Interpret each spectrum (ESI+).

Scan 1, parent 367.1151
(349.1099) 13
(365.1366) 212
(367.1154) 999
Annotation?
Composition C19H20NaO6+; not identified further. Another ion of the same compound would help confirm this. Elutes at 155 s.

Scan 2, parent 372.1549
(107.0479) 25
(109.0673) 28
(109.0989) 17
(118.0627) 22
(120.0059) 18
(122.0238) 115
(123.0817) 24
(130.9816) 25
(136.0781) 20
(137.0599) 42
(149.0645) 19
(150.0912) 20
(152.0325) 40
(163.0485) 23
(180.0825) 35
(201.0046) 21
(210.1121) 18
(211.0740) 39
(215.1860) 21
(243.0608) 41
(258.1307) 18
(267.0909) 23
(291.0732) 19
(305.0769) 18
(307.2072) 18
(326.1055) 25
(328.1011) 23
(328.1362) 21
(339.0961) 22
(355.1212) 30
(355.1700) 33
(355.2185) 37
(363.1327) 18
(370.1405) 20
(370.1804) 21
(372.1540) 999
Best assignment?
Ion formula probably C19H22N3O5+. Elutes at 157 s.

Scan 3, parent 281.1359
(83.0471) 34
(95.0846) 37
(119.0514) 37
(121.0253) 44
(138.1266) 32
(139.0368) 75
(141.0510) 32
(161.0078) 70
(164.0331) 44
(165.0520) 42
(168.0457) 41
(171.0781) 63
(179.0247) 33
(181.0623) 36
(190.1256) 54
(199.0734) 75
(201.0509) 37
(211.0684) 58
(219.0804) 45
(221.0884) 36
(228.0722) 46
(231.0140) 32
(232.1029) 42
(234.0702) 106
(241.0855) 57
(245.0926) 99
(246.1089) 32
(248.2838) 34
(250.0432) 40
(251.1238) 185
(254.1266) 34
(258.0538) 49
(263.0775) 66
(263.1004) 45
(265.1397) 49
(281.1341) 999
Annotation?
Fragments with one fitting formula: 95.0846 C7H11+. No confident formula. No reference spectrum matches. Elutes at 157 s.

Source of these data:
Sample origin: Homo sapiens
MS platform: maXis
Material: feces
Project: Danone fermentation study
MassIVE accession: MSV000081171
